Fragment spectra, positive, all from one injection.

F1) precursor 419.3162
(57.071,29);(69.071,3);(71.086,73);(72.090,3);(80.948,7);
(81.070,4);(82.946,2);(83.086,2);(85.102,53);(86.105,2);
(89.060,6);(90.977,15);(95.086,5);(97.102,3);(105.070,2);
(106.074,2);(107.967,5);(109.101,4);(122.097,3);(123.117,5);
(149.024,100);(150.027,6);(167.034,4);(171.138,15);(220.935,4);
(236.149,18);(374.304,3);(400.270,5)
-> Formula candidates: C26H43O4+, score 0.62. If C26H43O4+: main product ions: 171.138 C10H19O2+, 167.034 C8H7O4+, 149.024 C8H5O3+, 95.086 C7H11+, 85.102 C6H13+, 71.086 C5H11+, 57.071 C4H9+. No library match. Retention 448 s.

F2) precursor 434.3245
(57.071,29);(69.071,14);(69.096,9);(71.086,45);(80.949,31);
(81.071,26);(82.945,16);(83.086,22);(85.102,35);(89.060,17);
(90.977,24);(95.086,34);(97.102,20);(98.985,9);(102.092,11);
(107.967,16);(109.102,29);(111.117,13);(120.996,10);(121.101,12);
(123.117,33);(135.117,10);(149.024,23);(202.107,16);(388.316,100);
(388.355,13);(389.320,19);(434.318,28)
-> Low-mass fragments fit 135.117 C10H15+, 121.101 C9H13+, 111.117 C8H15+, 109.102 C8H13+, 102.092 C5H12NO+, 97.102 C7H13+, 95.086 C7H11+, 89.060 C4H9O2+, 85.102 C6H13+, 83.086 C6H11+, 81.071 C6H9+, 69.071 C5H9+. Often a marker: 89.060 (polyethylene glycol unit); isomers are possible. Formula: undetermined. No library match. Retention 447 s.

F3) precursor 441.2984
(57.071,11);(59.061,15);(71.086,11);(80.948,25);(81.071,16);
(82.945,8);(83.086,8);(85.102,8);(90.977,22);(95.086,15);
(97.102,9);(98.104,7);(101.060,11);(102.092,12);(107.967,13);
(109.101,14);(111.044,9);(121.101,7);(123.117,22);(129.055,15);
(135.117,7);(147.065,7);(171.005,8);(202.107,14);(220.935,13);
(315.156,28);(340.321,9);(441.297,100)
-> Best ion formula, uncertain: C26H42NaO4+. This scan alone may not settle the call. Retention 448 s.
Structure candidates for C26H42O4 [M+Na]+, most likely first: Diisononyl phthalate, CC(C)CCCCCCOC(=O)c1ccccc1C(=O)OCCCCCCC(C)C: 0.24; Dinonyl phthalate, CCCCCCCCCOC(=O)c1ccccc1C(=O)OCCCCCCCCC: 0.03; Bis(3,5,5-trimethylhexyl) phthalate, CC(CCOC(=O)c1ccccc1C(=O)OCCC(C)CC(C)(C)C)CC(C)(C)C: 0.03; something else: 0.70
Annotated peaks: 57.071 = C4H9+; 71.086 = C5H11+; 81.071 = C6H9+; 83.086 = C6H11+; 85.102 = C6H13+; 95.086 = C7H11+; 97.102 = C7H13+; 101.060 = C5H9O2+; 109.101 = C8H13+; 111.044 = C6H7O2+; 121.101 = C9H13+; 129.055 = C6H9O3+; 135.117 = C10H15+; 147.065 = C6H11O4+; 441.297 = precursor

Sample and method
Organism: Mus musculus
Instrument: Q Exactive Plus
Run details: strain: Neuro-2a; treatment: acetamiprid; material: cells
Title: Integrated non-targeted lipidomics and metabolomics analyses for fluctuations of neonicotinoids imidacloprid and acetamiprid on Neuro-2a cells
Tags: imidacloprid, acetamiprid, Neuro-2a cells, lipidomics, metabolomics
